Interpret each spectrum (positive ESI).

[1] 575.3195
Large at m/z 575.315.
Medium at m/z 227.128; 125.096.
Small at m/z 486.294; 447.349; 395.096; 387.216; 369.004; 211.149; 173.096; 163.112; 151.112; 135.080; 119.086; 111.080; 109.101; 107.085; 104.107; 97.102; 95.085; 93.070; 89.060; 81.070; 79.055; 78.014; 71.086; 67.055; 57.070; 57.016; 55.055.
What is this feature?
Low-mass fragments fit 151.112 C10H15O+, 109.101 C8H13+, 107.085 C8H11+, 95.085 C7H11+, 93.070 C7H9+, 89.060 C4H9O2+, 81.070 C6H9+, 71.086 C5H11+. RT 6.3 min.

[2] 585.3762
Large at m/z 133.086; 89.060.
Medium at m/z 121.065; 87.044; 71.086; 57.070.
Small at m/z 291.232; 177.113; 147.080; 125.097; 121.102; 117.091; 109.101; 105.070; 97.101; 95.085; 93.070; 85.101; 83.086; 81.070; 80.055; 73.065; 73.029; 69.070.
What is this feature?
Ranked ion formulas (unconfirmed): C28H58O10P+ (score 0.55, explains 94%); C35H53O7+ (score 0.10, explains 94%). The first would be C28H57O10P as [M+H]+. Low-mass fragments fit 133.086 C6H13O3+, 121.065 C8H9O+, 109.101 C8H13+, 89.060 C4H9O2+, 87.044 C4H7O2+, 73.029 C3H5O2+, 71.086 C5H11+, 57.070 C4H9+. RT 6.4 min.

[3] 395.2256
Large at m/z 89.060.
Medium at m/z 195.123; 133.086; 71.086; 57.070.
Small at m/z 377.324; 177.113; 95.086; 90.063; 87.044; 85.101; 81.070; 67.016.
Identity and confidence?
Ranked ion formulas (unconfirmed): C18H35O9+ (score 0.27, explains 87%). Low-mass fragments fit 133.086 C6H13O3+, 95.086 C7H11+, 89.060 C4H9O2+, 87.044 C4H7O2+, 85.101 C6H13+, 71.086 C5H11+, 57.070 C4H9+. RT 7.1 min.

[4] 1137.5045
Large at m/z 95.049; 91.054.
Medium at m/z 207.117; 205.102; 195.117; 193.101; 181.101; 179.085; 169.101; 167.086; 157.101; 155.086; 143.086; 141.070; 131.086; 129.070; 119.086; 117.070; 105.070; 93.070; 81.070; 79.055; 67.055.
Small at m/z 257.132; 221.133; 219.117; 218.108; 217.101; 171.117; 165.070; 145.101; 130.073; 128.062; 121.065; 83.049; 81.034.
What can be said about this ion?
Low-mass fragments fit 129.070 C10H9+, 117.070 C9H9+, 105.070 C8H9+, 95.049 C6H7O+, 93.070 C7H9+, 91.054 C7H7+, 79.055 C6H7+, 67.055 C5H7+. RT 7.2 min.

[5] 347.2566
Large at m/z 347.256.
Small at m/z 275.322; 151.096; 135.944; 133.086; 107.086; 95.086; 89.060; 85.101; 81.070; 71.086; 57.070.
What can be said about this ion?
Best ion formula, uncertain: C20H36NaO3+. Another ion of the same compound would help confirm this. RT 7.5 min.

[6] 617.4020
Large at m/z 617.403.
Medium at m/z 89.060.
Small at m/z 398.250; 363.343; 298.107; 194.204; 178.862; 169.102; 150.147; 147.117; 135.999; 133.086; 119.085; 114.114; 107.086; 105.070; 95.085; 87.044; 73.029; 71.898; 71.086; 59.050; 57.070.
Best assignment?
Low-mass fragments fit 147.117 C11H15+, 133.086 C6H13O3+, 105.070 C8H9+, 95.085 C7H11+, 89.060 C4H9O2+, 87.044 C4H7O2+, 71.086 C5H11+, 57.070 C4H9+. RT 7.5 min.

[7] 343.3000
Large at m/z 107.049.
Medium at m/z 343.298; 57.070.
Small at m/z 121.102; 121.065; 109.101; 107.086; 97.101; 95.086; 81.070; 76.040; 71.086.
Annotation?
Best ion formula, uncertain: C24H39O+. RT 8.0 min.
Ranked candidates for C24H38O [M+H]+: 3-octadeca-9,13-dienylphenol, CCCCC=CCCC=CCCCCCCCCc1cccc(O)c1 (0.07); CC(C)CCCC(C)C1CCC2C(c3cccc(O)c3)CCCC12C (0.06); CC(C)CCCC(C)C1CCC2C(c3ccc(O)cc3)CCCC12C (0.04); none of these (0.83)

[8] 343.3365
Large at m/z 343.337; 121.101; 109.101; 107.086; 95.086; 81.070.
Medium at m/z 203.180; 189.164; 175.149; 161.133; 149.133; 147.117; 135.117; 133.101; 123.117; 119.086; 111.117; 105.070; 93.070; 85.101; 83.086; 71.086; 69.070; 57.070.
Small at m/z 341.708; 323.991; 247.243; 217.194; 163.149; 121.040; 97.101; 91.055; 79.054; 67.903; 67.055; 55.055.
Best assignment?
Best ion formula, uncertain: C25H43+. RT 8.2 min.

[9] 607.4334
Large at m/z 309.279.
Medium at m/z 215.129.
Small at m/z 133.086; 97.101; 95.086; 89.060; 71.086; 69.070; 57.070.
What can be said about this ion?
Ranked ion formulas (unconfirmed): C32H64O8P+ (score 0.57, explains 92%); C34H59N2O7+ (score 0.12, explains 92%); C39H59O5+ (score 0.09, explains 92%). The first would be C32H63O8P as [M+H]+. Low-mass fragments fit 133.086 C6H13O3+, 97.101 C7H13+, 95.086 C7H11+, 89.060 C4H9O2+, 71.086 C5H11+, 69.070 C5H9+, 57.070 C4H9+. RT 8.3 min.

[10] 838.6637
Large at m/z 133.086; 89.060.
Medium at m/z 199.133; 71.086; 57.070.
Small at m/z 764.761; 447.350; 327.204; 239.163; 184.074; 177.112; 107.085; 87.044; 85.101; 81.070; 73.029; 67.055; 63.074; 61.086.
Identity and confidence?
Low-mass fragments fit 133.086 C6H13O3+, 107.085 C8H11+, 89.060 C4H9O2+, 87.044 C4H7O2+, 85.101 C6H13+, 81.070 C6H9+, 71.086 C5H11+, 57.070 C4H9+. RT 8.4 min.

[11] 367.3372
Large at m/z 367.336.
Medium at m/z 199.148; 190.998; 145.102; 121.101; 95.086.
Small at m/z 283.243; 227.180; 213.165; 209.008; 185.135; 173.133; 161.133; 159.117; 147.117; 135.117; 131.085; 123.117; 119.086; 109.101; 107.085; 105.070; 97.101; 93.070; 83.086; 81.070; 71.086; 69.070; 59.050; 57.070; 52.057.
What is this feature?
Best ion formula, uncertain: C27H43+. RT 8.5 min.

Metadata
Sample origin: Homo sapiens
Acquired on: Q Exactive
Study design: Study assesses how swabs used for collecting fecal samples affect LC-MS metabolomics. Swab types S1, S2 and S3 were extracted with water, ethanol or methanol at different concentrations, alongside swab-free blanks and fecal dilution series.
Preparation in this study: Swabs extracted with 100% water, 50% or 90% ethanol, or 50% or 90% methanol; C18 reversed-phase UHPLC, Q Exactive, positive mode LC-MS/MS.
This injection: swab type: S3; extract: 90% ethanol; method: C18 RP-UHPLC Q Exactive positive; material: feces
Data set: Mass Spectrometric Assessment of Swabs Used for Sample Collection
